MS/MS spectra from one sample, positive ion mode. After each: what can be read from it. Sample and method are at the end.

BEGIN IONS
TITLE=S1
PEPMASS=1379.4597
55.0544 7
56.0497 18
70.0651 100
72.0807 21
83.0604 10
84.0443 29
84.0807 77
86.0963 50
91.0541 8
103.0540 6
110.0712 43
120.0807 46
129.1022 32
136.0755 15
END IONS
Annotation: Fragments with one fitting formula: 136.0755 C8H10NO+, 129.1022 C6H13N2O+, 120.0807 C8H10N+, 110.0712 C5H8N3+, 103.0540 C8H7+, 91.0541 C7H7+, 86.0963 C5H12N+, 84.0807 C5H10N+, 84.0443 C4H6NO+, 83.0604 C4H7N2+, 72.0807 C4H10N+, 70.0651 C4H8N+, 56.0497 C3H6N+, 55.0544 C4H7+. Possible markers: 136.0755 (tyrosine immonium), 120.0807 (phenylalanine immonium), 110.0712 (histidine immonium). RT 5.4 min.

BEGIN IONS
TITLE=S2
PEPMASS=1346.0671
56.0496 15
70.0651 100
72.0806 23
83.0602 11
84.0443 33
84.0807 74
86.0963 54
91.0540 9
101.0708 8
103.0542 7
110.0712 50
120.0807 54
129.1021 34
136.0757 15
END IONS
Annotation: Fragments with one fitting formula: 136.0757 C8H10NO+, 129.1021 C6H13N2O+, 120.0807 C8H10N+, 110.0712 C5H8N3+, 103.0542 C8H7+, 101.0708 C4H9N2O+, 91.0540 C7H7+, 86.0963 C5H12N+, 84.0807 C5H10N+, 84.0443 C4H6NO+, 83.0602 C4H7N2+, 72.0806 C4H10N+, 70.0651 C4H8N+, 56.0496 C3H6N+. Possible markers: 120.0807 (phenylalanine immonium), 110.0712 (histidine immonium), 86.0963 (leucine or isoleucine immonium). RT 5.4 min.

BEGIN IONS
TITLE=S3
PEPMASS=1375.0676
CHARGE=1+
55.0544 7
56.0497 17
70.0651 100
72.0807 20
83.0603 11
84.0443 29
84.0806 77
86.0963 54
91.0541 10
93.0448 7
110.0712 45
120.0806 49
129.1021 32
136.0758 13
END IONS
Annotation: Fragments with one fitting formula: 136.0758 C8H10NO+, 129.1021 C6H13N2O+, 120.0806 C8H10N+, 110.0712 C5H8N3+, 93.0448 C5H5N2+, 91.0541 C7H7+, 86.0963 C5H12N+, 84.0806 C5H10N+, 84.0443 C4H6NO+, 83.0603 C4H7N2+, 72.0807 C4H10N+, 70.0651 C4H8N+, 56.0497 C3H6N+, 55.0544 C4H7+. Possible markers: 120.0806 (phenylalanine immonium), 110.0712 (histidine immonium), 86.0963 (leucine or isoleucine immonium). RT 5.4 min.

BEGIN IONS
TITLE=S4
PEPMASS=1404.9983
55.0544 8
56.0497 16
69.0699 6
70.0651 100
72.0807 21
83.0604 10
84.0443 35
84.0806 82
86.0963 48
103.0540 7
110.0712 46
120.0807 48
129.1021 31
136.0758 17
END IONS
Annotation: Fragments with one fitting formula: 136.0758 C8H10NO+, 129.1021 C6H13N2O+, 120.0807 C8H10N+, 110.0712 C5H8N3+, 103.0540 C8H7+, 86.0963 C5H12N+, 84.0806 C5H10N+, 84.0443 C4H6NO+, 83.0604 C4H7N2+, 72.0807 C4H10N+, 70.0651 C4H8N+, 69.0699 C5H9+, 56.0497 C3H6N+, 55.0544 C4H7+. Possible markers: 136.0758 (tyrosine immonium), 120.0807 (phenylalanine immonium), 110.0712 (histidine immonium). RT 5.4 min.

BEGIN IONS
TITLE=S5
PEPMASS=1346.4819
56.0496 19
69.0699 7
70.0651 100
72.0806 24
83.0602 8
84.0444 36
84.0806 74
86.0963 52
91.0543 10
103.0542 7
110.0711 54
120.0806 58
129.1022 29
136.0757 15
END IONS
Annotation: Fragments with one fitting formula: 136.0757 C8H10NO+, 129.1022 C6H13N2O+, 120.0806 C8H10N+, 110.0711 C5H8N3+, 103.0542 C8H7+, 91.0543 C7H7+, 86.0963 C5H12N+, 84.0806 C5H10N+, 84.0444 C4H6NO+, 83.0602 C4H7N2+, 72.0806 C4H10N+, 70.0651 C4H8N+, 69.0699 C5H9+, 56.0496 C3H6N+. Possible markers: 120.0806 (phenylalanine immonium), 110.0711 (histidine immonium), 86.0963 (leucine or isoleucine immonium). RT 5.4 min.

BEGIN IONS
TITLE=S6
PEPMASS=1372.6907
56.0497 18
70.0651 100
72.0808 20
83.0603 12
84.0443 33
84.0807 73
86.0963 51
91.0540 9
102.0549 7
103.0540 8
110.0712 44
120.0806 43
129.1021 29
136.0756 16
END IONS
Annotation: Fragments with one fitting formula: 136.0756 C8H10NO+, 129.1021 C6H13N2O+, 120.0806 C8H10N+, 110.0712 C5H8N3+, 103.0540 C8H7+, 102.0549 C4H8NO2+, 91.0540 C7H7+, 86.0963 C5H12N+, 84.0807 C5H10N+, 84.0443 C4H6NO+, 83.0603 C4H7N2+, 72.0808 C4H10N+, 70.0651 C4H8N+, 56.0497 C3H6N+. Possible markers: 136.0756 (tyrosine immonium), 120.0806 (phenylalanine immonium), 110.0712 (histidine immonium). RT 5.4 min.

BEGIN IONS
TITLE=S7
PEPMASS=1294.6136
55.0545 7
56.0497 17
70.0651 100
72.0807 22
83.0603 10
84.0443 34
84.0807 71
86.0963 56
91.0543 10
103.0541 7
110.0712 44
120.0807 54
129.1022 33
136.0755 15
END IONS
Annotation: Fragments with one fitting formula: 136.0755 C8H10NO+, 129.1022 C6H13N2O+, 120.0807 C8H10N+, 110.0712 C5H8N3+, 103.0541 C8H7+, 91.0543 C7H7+, 86.0963 C5H12N+, 84.0807 C5H10N+, 84.0443 C4H6NO+, 83.0603 C4H7N2+, 72.0807 C4H10N+, 70.0651 C4H8N+, 56.0497 C3H6N+, 55.0545 C4H7+. Possible markers: 136.0755 (tyrosine immonium), 120.0807 (phenylalanine immonium), 110.0712 (histidine immonium). RT 5.4 min.

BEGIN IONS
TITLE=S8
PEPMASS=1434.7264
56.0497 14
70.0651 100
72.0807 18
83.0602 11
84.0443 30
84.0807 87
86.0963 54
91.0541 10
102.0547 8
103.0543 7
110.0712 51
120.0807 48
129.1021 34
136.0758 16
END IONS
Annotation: Fragments with one fitting formula: 136.0758 C8H10NO+, 129.1021 C6H13N2O+, 120.0807 C8H10N+, 110.0712 C5H8N3+, 103.0543 C8H7+, 102.0547 C4H8NO2+, 91.0541 C7H7+, 86.0963 C5H12N+, 84.0807 C5H10N+, 84.0443 C4H6NO+, 83.0602 C4H7N2+, 72.0807 C4H10N+, 70.0651 C4H8N+, 56.0497 C3H6N+. Possible markers: 136.0758 (tyrosine immonium), 120.0807 (phenylalanine immonium), 110.0712 (histidine immonium). RT 5.4 min.

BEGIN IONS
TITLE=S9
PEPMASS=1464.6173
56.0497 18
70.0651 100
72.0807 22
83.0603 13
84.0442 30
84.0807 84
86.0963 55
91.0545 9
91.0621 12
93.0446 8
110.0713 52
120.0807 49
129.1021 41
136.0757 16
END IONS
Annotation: Fragments with one fitting formula: 136.0757 C8H10NO+, 129.1021 C6H13N2O+, 120.0807 C8H10N+, 110.0713 C5H8N3+, 93.0446 C5H5N2+, 91.0545 C7H7+, 86.0963 C5H12N+, 84.0807 C5H10N+, 84.0442 C4H6NO+, 83.0603 C4H7N2+, 72.0807 C4H10N+, 70.0651 C4H8N+, 56.0497 C3H6N+. Possible markers: 136.0757 (tyrosine immonium), 120.0807 (phenylalanine immonium), 110.0713 (histidine immonium). RT 5.4 min.

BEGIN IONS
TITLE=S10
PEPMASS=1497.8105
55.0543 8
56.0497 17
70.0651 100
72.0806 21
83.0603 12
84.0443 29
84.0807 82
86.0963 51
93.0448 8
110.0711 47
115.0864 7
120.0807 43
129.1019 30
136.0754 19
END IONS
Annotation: Fragments with one fitting formula: 136.0754 C8H10NO+, 129.1019 C6H13N2O+, 120.0807 C8H10N+, 115.0864 C5H11N2O+, 110.0711 C5H8N3+, 93.0448 C5H5N2+, 86.0963 C5H12N+, 84.0807 C5H10N+, 84.0443 C4H6NO+, 83.0603 C4H7N2+, 72.0806 C4H10N+, 70.0651 C4H8N+, 56.0497 C3H6N+, 55.0543 C4H7+. Possible markers: 136.0754 (tyrosine immonium), 120.0807 (phenylalanine immonium), 110.0711 (histidine immonium). RT 5.4 min.

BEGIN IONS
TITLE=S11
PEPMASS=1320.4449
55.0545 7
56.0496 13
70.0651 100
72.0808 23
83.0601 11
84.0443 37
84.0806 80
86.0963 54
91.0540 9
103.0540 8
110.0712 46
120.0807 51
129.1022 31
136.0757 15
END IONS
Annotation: Fragments with one fitting formula: 136.0757 C8H10NO+, 129.1022 C6H13N2O+, 120.0807 C8H10N+, 110.0712 C5H8N3+, 103.0540 C8H7+, 91.0540 C7H7+, 86.0963 C5H12N+, 84.0806 C5H10N+, 84.0443 C4H6NO+, 83.0601 C4H7N2+, 72.0808 C4H10N+, 70.0651 C4H8N+, 56.0496 C3H6N+, 55.0545 C4H7+. Possible markers: 136.0757 (tyrosine immonium), 120.0807 (phenylalanine immonium), 110.0712 (histidine immonium). RT 5.4 min.

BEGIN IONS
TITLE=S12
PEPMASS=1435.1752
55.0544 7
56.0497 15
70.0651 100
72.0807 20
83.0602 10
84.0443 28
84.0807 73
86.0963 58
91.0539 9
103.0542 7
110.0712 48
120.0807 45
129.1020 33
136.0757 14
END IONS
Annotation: Fragments with one fitting formula: 136.0757 C8H10NO+, 129.1020 C6H13N2O+, 120.0807 C8H10N+, 110.0712 C5H8N3+, 103.0542 C8H7+, 91.0539 C7H7+, 86.0963 C5H12N+, 84.0807 C5H10N+, 84.0443 C4H6NO+, 83.0602 C4H7N2+, 72.0807 C4H10N+, 70.0651 C4H8N+, 56.0497 C3H6N+, 55.0544 C4H7+. Possible markers: 120.0807 (phenylalanine immonium), 110.0712 (histidine immonium), 86.0963 (leucine or isoleucine immonium). RT 5.4 min.

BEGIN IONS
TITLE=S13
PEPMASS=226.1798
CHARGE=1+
55.0544 26 C4H7+
57.0700 15 C4H9+
69.0697 23 C5H9+
81.0698 30 C6H9+
83.0854 31 C6H11+
95.0854 23 C7H11+
97.1011 20 C7H13+
107.0852 16 C8H11+
116.9718 44
117.9795 65
161.9693 38
163.1478 22 C12H19+
180.1743 51 C12H22N+
226.1797 100 precursor
END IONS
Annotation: Ion formula probably C13H24NO2+. RT 5.5 min.
Candidates for C13H25NO3 [M+H-H2O]+, with the chance of each: 13-amino-13-oxotridecanoic acid, NC(=O)CCCCCCCCCCCC(=O)O (in silico), p=11%; something else, p=89%

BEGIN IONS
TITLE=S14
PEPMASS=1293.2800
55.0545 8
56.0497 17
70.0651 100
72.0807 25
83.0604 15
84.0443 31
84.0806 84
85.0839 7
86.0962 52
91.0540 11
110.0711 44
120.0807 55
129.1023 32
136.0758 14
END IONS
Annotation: Fragments with one fitting formula: 136.0758 C8H10NO+, 129.1023 C6H13N2O+, 120.0807 C8H10N+, 110.0711 C5H8N3+, 91.0540 C7H7+, 86.0962 C5H12N+, 84.0806 C5H10N+, 84.0443 C4H6NO+, 83.0604 C4H7N2+, 72.0807 C4H10N+, 70.0651 C4H8N+, 56.0497 C3H6N+, 55.0545 C4H7+. Possible markers: 120.0807 (phenylalanine immonium), 110.0711 (histidine immonium), 86.0962 (leucine or isoleucine immonium). RT 5.5 min.

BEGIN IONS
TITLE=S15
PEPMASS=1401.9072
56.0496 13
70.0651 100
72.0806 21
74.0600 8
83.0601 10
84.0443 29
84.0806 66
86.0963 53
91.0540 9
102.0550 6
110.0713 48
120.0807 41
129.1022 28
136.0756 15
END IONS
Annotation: Fragments with one fitting formula: 136.0756 C8H10NO+, 129.1022 C6H13N2O+, 120.0807 C8H10N+, 110.0713 C5H8N3+, 102.0550 C4H8NO2+, 91.0540 C7H7+, 86.0963 C5H12N+, 84.0806 C5H10N+, 84.0443 C4H6NO+, 83.0601 C4H7N2+, 74.0600 C3H8NO+, 72.0806 C4H10N+, 70.0651 C4H8N+, 56.0496 C3H6N+. Possible markers: 120.0807 (phenylalanine immonium), 110.0713 (histidine immonium), 86.0963 (leucine or isoleucine immonium). RT 5.5 min.

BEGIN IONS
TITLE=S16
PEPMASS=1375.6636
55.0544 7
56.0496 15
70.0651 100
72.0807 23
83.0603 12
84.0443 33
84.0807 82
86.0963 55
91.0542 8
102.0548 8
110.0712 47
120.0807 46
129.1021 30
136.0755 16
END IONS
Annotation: Fragments with one fitting formula: 136.0755 C8H10NO+, 129.1021 C6H13N2O+, 120.0807 C8H10N+, 110.0712 C5H8N3+, 102.0548 C4H8NO2+, 91.0542 C7H7+, 86.0963 C5H12N+, 84.0807 C5H10N+, 84.0443 C4H6NO+, 83.0603 C4H7N2+, 72.0807 C4H10N+, 70.0651 C4H8N+, 56.0496 C3H6N+, 55.0544 C4H7+. Possible markers: 136.0755 (tyrosine immonium), 120.0807 (phenylalanine immonium), 110.0712 (histidine immonium). RT 5.5 min.

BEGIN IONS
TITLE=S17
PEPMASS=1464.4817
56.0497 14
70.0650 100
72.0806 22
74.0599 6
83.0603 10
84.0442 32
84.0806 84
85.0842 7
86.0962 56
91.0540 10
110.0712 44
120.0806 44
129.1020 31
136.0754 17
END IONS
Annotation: Fragments with one fitting formula: 136.0754 C8H10NO+, 129.1020 C6H13N2O+, 120.0806 C8H10N+, 110.0712 C5H8N3+, 91.0540 C7H7+, 86.0962 C5H12N+, 84.0806 C5H10N+, 84.0442 C4H6NO+, 83.0603 C4H7N2+, 74.0599 C3H8NO+, 72.0806 C4H10N+, 70.0650 C4H8N+, 56.0497 C3H6N+. Possible markers: 136.0754 (tyrosine immonium), 120.0806 (phenylalanine immonium), 110.0712 (histidine immonium). RT 5.5 min.

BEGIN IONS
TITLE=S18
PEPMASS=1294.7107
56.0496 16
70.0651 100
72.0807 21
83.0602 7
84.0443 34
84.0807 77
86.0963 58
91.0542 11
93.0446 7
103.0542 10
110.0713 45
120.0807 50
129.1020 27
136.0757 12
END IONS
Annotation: Fragments with one fitting formula: 136.0757 C8H10NO+, 129.1020 C6H13N2O+, 120.0807 C8H10N+, 110.0713 C5H8N3+, 103.0542 C8H7+, 93.0446 C5H5N2+, 91.0542 C7H7+, 86.0963 C5H12N+, 84.0807 C5H10N+, 84.0443 C4H6NO+, 83.0602 C4H7N2+, 72.0807 C4H10N+, 70.0651 C4H8N+, 56.0496 C3H6N+. Possible markers: 120.0807 (phenylalanine immonium), 110.0713 (histidine immonium), 86.0963 (leucine or isoleucine immonium). RT 5.5 min.

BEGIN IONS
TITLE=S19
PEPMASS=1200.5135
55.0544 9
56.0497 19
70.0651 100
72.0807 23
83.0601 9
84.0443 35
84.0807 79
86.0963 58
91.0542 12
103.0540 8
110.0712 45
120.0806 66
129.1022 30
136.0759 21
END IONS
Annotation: Fragments with one fitting formula: 136.0759 C8H10NO+, 129.1022 C6H13N2O+, 120.0806 C8H10N+, 110.0712 C5H8N3+, 103.0540 C8H7+, 91.0542 C7H7+, 86.0963 C5H12N+, 84.0807 C5H10N+, 84.0443 C4H6NO+, 83.0601 C4H7N2+, 72.0807 C4H10N+, 70.0651 C4H8N+, 56.0497 C3H6N+, 55.0544 C4H7+. Possible markers: 136.0759 (tyrosine immonium), 120.0806 (phenylalanine immonium), 110.0712 (histidine immonium). RT 5.5 min.

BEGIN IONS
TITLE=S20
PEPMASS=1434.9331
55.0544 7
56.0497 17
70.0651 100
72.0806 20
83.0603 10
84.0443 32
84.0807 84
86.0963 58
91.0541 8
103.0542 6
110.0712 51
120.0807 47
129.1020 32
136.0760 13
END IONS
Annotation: Fragments with one fitting formula: 136.0760 C8H10NO+, 129.1020 C6H13N2O+, 120.0807 C8H10N+, 110.0712 C5H8N3+, 103.0542 C8H7+, 91.0541 C7H7+, 86.0963 C5H12N+, 84.0807 C5H10N+, 84.0443 C4H6NO+, 83.0603 C4H7N2+, 72.0806 C4H10N+, 70.0651 C4H8N+, 56.0497 C3H6N+, 55.0544 C4H7+. Possible markers: 120.0807 (phenylalanine immonium), 110.0712 (histidine immonium), 86.0963 (leucine or isoleucine immonium). RT 5.5 min.

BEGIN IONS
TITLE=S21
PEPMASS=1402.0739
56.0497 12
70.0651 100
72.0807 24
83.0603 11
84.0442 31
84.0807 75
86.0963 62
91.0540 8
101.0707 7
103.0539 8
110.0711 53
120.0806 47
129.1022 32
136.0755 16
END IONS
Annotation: Fragments with one fitting formula: 136.0755 C8H10NO+, 129.1022 C6H13N2O+, 120.0806 C8H10N+, 110.0711 C5H8N3+, 103.0539 C8H7+, 101.0707 C4H9N2O+, 91.0540 C7H7+, 86.0963 C5H12N+, 84.0807 C5H10N+, 84.0442 C4H6NO+, 83.0603 C4H7N2+, 72.0807 C4H10N+, 70.0651 C4H8N+, 56.0497 C3H6N+. Possible markers: 136.0755 (tyrosine immonium), 120.0806 (phenylalanine immonium), 110.0711 (histidine immonium). RT 5.6 min.

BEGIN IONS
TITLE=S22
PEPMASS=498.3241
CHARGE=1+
81.0699 10 C6H9+
98.0601 36 C5H8NO+
107.0857 11 C8H11+
108.0476 92 C3H10NOS+
119.0858 11 C9H11+
199.1330 38 C11H19O3+
209.1331 16 C16H17+
319.2421 23 C24H31+
337.2524 49 C24H33O+
380.2941 65 C26H38NO+
398.3050 25 C26H40NO2+
444.2925 100 C27H42NO2S+
462.3026 34 C27H44NO3S+
480.3137 18 C27H46NO4S+
END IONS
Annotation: Tentatively CC(CCC(=O)NCCS(C)=O)C1CCC2C3C(O)CC4CC(O)CCC4(C)C3CC(O)C12C (C27H47NO5S, [M+H]+). Likely class: Steroids and steroid derivatives. RT 5.6 min.
Candidates for C27H47NO5S [M+H]+, with the chance of each: CC(CCC(=O)NCCS(C)=O)C1CCC2C3C(O)CC4CC(O)CCC4(C)C3CC(O)C12C, p=58%; something else, p=42%

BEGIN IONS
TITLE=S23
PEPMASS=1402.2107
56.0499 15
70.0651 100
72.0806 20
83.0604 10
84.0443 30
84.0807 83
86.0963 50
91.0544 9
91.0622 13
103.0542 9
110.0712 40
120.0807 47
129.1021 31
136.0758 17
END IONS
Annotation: Fragments with one fitting formula: 136.0758 C8H10NO+, 129.1021 C6H13N2O+, 120.0807 C8H10N+, 110.0712 C5H8N3+, 103.0542 C8H7+, 91.0544 C7H7+, 86.0963 C5H12N+, 84.0807 C5H10N+, 84.0443 C4H6NO+, 83.0604 C4H7N2+, 72.0806 C4H10N+, 70.0651 C4H8N+, 56.0499 C3H6N+. Possible markers: 136.0758 (tyrosine immonium), 120.0807 (phenylalanine immonium), 110.0712 (histidine immonium). RT 5.6 min.

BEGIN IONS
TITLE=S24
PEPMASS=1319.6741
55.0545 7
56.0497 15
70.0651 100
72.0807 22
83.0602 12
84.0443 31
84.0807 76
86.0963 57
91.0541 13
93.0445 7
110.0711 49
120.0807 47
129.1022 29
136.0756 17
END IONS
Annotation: Fragments with one fitting formula: 136.0756 C8H10NO+, 129.1022 C6H13N2O+, 120.0807 C8H10N+, 110.0711 C5H8N3+, 93.0445 C5H5N2+, 91.0541 C7H7+, 86.0963 C5H12N+, 84.0807 C5H10N+, 84.0443 C4H6NO+, 83.0602 C4H7N2+, 72.0807 C4H10N+, 70.0651 C4H8N+, 56.0497 C3H6N+, 55.0545 C4H7+. Possible markers: 136.0756 (tyrosine immonium), 120.0807 (phenylalanine immonium), 110.0711 (histidine immonium). RT 5.6 min.

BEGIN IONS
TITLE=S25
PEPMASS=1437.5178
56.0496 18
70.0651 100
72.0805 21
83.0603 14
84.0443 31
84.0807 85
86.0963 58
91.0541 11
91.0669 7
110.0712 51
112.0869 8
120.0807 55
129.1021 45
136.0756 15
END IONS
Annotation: Fragments with one fitting formula: 136.0756 C8H10NO+, 129.1021 C6H13N2O+, 120.0807 C8H10N+, 112.0869 C5H10N3+, 110.0712 C5H8N3+, 91.0541 C7H7+, 86.0963 C5H12N+, 84.0807 C5H10N+, 84.0443 C4H6NO+, 83.0603 C4H7N2+, 72.0805 C4H10N+, 70.0651 C4H8N+, 56.0496 C3H6N+. Possible markers: 120.0807 (phenylalanine immonium), 110.0712 (histidine immonium), 86.0963 (leucine or isoleucine immonium). RT 5.6 min.

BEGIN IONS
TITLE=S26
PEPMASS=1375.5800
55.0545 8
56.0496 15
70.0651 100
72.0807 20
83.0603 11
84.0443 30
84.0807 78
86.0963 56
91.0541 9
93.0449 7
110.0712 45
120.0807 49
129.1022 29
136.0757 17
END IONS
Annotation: Fragments with one fitting formula: 136.0757 C8H10NO+, 129.1022 C6H13N2O+, 120.0807 C8H10N+, 110.0712 C5H8N3+, 93.0449 C5H5N2+, 91.0541 C7H7+, 86.0963 C5H12N+, 84.0807 C5H10N+, 84.0443 C4H6NO+, 83.0603 C4H7N2+, 72.0807 C4H10N+, 70.0651 C4H8N+, 56.0496 C3H6N+, 55.0545 C4H7+. Possible markers: 136.0757 (tyrosine immonium), 120.0807 (phenylalanine immonium), 110.0712 (histidine immonium). RT 5.6 min.

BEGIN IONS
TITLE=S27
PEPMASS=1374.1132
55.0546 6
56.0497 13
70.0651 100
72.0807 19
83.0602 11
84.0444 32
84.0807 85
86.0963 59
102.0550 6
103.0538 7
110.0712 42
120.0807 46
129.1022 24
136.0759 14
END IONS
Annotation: Fragments with one fitting formula: 136.0759 C8H10NO+, 129.1022 C6H13N2O+, 120.0807 C8H10N+, 110.0712 C5H8N3+, 103.0538 C8H7+, 102.0550 C4H8NO2+, 86.0963 C5H12N+, 84.0807 C5H10N+, 84.0444 C4H6NO+, 83.0602 C4H7N2+, 72.0807 C4H10N+, 70.0651 C4H8N+, 56.0497 C3H6N+, 55.0546 C4H7+. Possible markers: 120.0807 (phenylalanine immonium), 110.0712 (histidine immonium), 86.0963 (leucine or isoleucine immonium). RT 5.6 min.

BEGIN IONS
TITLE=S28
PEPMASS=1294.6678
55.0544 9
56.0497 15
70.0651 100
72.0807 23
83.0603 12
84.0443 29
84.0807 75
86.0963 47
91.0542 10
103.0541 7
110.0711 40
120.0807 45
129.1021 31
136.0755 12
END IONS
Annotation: Fragments with one fitting formula: 136.0755 C8H10NO+, 129.1021 C6H13N2O+, 120.0807 C8H10N+, 110.0711 C5H8N3+, 103.0541 C8H7+, 91.0542 C7H7+, 86.0963 C5H12N+, 84.0807 C5H10N+, 84.0443 C4H6NO+, 83.0603 C4H7N2+, 72.0807 C4H10N+, 70.0651 C4H8N+, 56.0497 C3H6N+, 55.0544 C4H7+. Possible markers: 120.0807 (phenylalanine immonium), 110.0711 (histidine immonium), 86.0963 (leucine or isoleucine immonium). RT 5.6 min.

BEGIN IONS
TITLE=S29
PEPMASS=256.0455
136.0216 7 C7H6NS+
165.9780 26 C7H4NS2+
194.0092 100 C9H8NS2+
256.0455 28 precursor
END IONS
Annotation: Likely 2-[2-(1,3-benzothiazol-2-ylsulfanyl)ethoxy]ethanol, OCCOCCSc1nc2ccccc2s1 (C11H13NO2S2, [M+H]+). Likely class: Benzothiazoles. RT 5.6 min.
Candidates for C11H13NO2S2 [M+H]+, with the chance of each: 2-[2-(1,3-benzothiazol-2-ylsulfanyl)ethoxy]ethanol, OCCOCCSc1nc2ccccc2s1, p=79%; something else, p=21%

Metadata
Species: Mus musculus
Mass spectrometer: Q Exactive
Extract: 70% methanol
Material: blood serum
Project: BAAT knockout mouse metabolome
Repository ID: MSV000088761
